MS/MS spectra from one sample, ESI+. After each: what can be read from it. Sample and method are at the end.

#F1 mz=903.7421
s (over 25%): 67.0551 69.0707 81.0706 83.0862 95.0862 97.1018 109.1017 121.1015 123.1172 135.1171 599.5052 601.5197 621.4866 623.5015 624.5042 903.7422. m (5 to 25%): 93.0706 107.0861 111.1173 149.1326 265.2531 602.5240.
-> Likely formula C57H100O6 ([M+Na]+, ion C57H100NaO6+). Likely class: Glycerolipids. Confidence 0.87. tR 10.9 min.
Assigned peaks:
- 903.7422 C57H100NaO6+ (precursor)
- 623.5015 C39H68NaO4+
- 621.4866 C39H66NaO4+
- 265.2531 C18H33O+
- 149.1326 C11H17+
- 135.1171 C10H15+
- 121.1015 C9H13+
- 111.1173 C8H15+
- 109.1017 C8H13+
- 107.0861 C8H11+
- 97.1018 C7H13+
- 95.0862 C7H11+
- 93.0706 C7H9+
- 83.0862 C6H11+
- 81.0706 C6H9+
- 69.0707 C5H9+
- 67.0551 C5H7+

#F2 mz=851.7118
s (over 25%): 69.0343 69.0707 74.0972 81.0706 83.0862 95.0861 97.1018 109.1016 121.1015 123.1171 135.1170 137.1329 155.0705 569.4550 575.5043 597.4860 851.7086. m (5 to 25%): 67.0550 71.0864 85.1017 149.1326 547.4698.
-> Low-mass fragments fit 149.1326 C11H17+, 137.1329 C10H17+, 135.1170 C10H15+, 121.1015 C9H13+, 109.1016 C8H13+, 97.1018 C7H13+, 95.0861 C7H11+, 85.1017 C6H13+, 83.0862 C6H11+, 81.0706 C6H9+, 74.0972 C4H12N+, 71.0864 C5H11+, 69.0707 C5H9+, 69.0343 C4H5O+, 67.0550 C5H7+. tR 11.0 min.

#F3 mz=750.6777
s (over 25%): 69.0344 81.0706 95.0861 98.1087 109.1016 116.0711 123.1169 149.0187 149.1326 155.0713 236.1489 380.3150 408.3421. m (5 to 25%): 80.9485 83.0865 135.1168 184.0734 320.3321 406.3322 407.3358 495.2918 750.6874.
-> Low-mass fragments fit 155.0713 C8H11O3+, 149.1326 C11H17+, 135.1168 C10H15+, 116.0711 C5H10NO2+, 109.1016 C8H13+, 95.0861 C7H11+, 83.0865 C6H11+, 81.0706 C6H9+, 69.0344 C4H5O+. tR 11.0 min.

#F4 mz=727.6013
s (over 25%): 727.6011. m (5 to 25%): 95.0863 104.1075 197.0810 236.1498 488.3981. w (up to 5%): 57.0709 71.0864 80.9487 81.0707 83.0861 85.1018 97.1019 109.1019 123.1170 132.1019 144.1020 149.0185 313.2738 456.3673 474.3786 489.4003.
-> Low-mass fragments fit 109.1019 C8H13+, 104.1075 C5H14NO+, 97.1019 C7H13+, 95.0863 C7H11+, 85.1018 C6H13+, 83.0861 C6H11+, 81.0707 C6H9+, 71.0864 C5H11+, 57.0709 C4H9+. tR 11.0 min.

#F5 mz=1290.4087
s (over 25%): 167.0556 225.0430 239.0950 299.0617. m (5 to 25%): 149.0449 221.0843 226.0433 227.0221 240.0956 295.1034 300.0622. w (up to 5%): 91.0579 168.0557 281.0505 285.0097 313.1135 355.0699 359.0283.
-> Likely siloxane background ion. Confidence 0.95. tR 11.0 min.

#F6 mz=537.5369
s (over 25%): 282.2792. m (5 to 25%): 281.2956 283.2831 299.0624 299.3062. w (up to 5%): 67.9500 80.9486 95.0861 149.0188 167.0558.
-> Tentatively N-[2-(hexadecanoylamino)ethyl]hexadecanamide, CCCCCCCCCCCCCCCC(=O)NCCNC(=O)CCCCCCCCCCCCCCC or a related isomer (C34H68N2O2, [M+H]+). Likely class: Fatty Acyls. Confidence 0.66. tR 11.1 min.
Possible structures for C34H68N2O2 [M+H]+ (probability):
- N-[2-(hexadecanoylamino)ethyl]hexadecanamide, CCCCCCCCCCCCCCCC(=O)NCCNC(=O)CCCCCCCCCCCCCCC: 66%
- other: 34%
Assigned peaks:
- 299.3062 C18H39N2O+
- 282.2792 C18H36NO+
- 281.2956 C18H37N2+

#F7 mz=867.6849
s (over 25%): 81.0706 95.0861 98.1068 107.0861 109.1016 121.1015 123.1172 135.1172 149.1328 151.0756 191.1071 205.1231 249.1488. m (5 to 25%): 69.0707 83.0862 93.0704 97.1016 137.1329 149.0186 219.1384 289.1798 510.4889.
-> Ion formula probably C53H96KO6+. tR 11.1 min.
Assigned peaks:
- 289.1798 C18H25O3+
- 249.1488 C15H21O3+
- 219.1384 C14H19O2+
- 205.1231 C13H17O2+
- 191.1071 C12H15O2+
- 151.0756 C9H11O2+
- 149.1328 C11H17+
- 137.1329 C10H17+
- 135.1172 C10H15+
- 121.1015 C9H13+
- 109.1016 C8H13+
- 107.0861 C8H11+
- 97.1016 C7H13+
- 95.0861 C7H11+
- 93.0704 C7H9+
- 83.0862 C6H11+
- 81.0706 C6H9+
- 69.0707 C5H9+

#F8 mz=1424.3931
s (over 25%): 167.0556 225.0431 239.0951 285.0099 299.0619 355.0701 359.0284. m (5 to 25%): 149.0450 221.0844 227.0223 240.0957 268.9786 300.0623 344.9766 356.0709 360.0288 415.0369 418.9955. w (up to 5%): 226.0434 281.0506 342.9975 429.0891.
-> Likely siloxane background ion. Confidence 0.95. tR 11.1 min.

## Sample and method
Mass spectrometer: Q Exactive Plus
Run type: pooled QC
Data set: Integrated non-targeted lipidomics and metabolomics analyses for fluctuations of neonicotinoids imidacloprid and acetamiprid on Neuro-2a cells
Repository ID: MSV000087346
